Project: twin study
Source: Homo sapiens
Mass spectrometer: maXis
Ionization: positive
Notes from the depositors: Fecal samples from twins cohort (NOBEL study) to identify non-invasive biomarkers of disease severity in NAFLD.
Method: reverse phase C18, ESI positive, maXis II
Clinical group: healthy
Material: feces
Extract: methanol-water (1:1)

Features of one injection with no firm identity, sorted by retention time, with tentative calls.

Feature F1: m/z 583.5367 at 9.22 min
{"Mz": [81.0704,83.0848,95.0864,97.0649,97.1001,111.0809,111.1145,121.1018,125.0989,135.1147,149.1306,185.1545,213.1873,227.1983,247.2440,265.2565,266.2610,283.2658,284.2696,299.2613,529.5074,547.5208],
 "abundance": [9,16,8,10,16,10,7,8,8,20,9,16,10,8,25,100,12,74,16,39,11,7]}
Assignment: Low-mass fragments fit 111.0809 C7H11O+, 97.1001 C7H13+, 97.0649 C6H9O+, 83.0848 C6H11+, 81.0704 C6H9+.

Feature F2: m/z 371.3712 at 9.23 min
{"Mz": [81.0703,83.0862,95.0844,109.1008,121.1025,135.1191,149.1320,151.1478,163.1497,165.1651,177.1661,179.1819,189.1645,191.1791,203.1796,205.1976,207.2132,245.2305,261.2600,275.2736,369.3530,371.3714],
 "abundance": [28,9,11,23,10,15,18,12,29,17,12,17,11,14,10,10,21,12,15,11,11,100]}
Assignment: Low-mass fragments fit 151.1478 C11H19+, 149.1320 C11H17+, 109.1008 C8H13+, 83.0862 C6H11+, 81.0703 C6H9+.

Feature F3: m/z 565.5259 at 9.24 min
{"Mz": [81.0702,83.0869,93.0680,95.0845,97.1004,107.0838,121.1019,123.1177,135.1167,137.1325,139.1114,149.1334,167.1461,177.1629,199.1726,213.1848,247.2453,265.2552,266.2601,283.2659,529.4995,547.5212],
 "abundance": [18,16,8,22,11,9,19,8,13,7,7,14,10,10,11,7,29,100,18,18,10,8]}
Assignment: Low-mass fragments fit 137.1325 C10H17+, 135.1167 C10H15+, 97.1004 C7H13+, 95.0845 C7H11+, 81.0702 C6H9+.

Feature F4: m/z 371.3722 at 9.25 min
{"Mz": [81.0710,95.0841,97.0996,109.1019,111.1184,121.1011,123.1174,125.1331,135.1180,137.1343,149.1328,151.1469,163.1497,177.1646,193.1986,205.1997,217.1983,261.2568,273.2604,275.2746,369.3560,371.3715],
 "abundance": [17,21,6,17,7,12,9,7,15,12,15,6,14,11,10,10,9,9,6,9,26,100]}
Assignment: Low-mass fragments fit 151.1469 C11H19+, 149.1328 C11H17+, 121.1011 C9H13+.

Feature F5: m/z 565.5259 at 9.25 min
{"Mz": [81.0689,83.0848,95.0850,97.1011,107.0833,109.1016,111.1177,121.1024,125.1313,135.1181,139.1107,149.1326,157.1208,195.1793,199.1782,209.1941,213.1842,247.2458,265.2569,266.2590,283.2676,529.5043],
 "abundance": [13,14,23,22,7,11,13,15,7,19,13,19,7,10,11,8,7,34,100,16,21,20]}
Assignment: Neutral losses: 2 H2O to 529.5043. Low-mass fragments fit 149.1326 C11H17+, 125.1313 C9H17+, 109.1016 C8H13+, 97.1011 C7H13+, 95.0850 C7H11+, 83.0848 C6H11+, 81.0689 C6H9+.

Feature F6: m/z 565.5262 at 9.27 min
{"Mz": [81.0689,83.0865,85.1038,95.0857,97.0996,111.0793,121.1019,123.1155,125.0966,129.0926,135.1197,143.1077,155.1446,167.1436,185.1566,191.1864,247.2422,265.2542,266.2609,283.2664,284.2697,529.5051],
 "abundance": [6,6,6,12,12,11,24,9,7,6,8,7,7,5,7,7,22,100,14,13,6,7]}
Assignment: Low-mass fragments fit 125.0966 C8H13O+, 95.0857 C7H11+, 81.0689 C6H9+.

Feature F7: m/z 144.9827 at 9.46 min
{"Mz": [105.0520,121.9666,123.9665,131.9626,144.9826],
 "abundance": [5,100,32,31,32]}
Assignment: Tentative composition C5H2N2NaS+. Some main peaks are unassigned, so the spectrum may be mixed.

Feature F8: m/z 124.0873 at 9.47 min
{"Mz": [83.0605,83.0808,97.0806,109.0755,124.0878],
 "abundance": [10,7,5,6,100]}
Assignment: Tentative composition C6H10N3+.

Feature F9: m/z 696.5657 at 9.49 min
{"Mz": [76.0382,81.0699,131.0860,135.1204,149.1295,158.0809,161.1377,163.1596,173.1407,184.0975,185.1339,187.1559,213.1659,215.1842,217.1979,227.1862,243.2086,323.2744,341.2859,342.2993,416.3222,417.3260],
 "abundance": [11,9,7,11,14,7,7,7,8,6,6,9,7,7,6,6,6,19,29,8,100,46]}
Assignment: Low-mass fragments fit 158.0809 C7H12NO3+, 131.0860 C10H11+, 81.0699 C6H9+, 76.0382 C2H6NO2+.

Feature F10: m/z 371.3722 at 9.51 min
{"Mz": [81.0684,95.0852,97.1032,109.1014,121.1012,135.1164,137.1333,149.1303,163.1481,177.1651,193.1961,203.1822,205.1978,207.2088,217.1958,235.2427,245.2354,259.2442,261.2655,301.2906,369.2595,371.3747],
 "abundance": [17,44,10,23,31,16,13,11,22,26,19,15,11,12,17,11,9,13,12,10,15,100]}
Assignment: Low-mass fragments fit 163.1481 C12H19+, 135.1164 C10H15+, 121.1012 C9H13+, 109.1014 C8H13+, 95.0852 C7H11+.

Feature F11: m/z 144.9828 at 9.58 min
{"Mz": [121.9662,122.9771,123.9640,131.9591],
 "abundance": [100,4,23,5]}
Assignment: Tentative composition C5H2N2NaS+. This scan alone may not settle the call. Some main peaks are unassigned, so the spectrum may be mixed.

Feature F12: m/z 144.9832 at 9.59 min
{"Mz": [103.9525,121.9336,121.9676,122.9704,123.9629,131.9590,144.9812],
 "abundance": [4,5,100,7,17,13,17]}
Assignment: Likely inorganic or metal-containing ion.

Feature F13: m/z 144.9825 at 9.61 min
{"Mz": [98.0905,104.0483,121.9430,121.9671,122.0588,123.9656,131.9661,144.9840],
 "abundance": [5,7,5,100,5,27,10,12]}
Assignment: Likely inorganic or metal-containing ion.

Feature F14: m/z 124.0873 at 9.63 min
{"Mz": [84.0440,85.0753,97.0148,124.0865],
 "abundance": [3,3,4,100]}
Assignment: Composition C6H10N3+; not identified further. This scan alone may not settle the call.

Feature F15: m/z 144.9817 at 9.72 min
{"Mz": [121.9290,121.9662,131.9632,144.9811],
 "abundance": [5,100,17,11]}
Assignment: Tentative composition C2H7ClO3P+. Some main peaks are unassigned, so the spectrum may be mixed.

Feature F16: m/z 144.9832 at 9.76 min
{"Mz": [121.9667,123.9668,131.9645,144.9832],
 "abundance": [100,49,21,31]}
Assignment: Tentative composition C5H2N2NaS+. The call may need more than this one scan. Some main peaks are unassigned, so the spectrum may be mixed.

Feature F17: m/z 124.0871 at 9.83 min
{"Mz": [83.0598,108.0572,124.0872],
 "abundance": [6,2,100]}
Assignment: Composition C6H10N3+; not identified further. This scan alone may not settle the call.
Peaks:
- 124.0872 precursor
- 83.0598 C4H7N2+ loss of C2H3N

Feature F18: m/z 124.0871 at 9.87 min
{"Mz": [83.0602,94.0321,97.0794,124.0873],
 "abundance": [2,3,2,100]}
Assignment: Tentative composition C6H10N3+.

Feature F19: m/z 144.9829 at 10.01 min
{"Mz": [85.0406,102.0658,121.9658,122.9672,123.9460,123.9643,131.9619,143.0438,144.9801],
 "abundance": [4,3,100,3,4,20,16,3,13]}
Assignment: Likely inorganic or metal-containing ion.
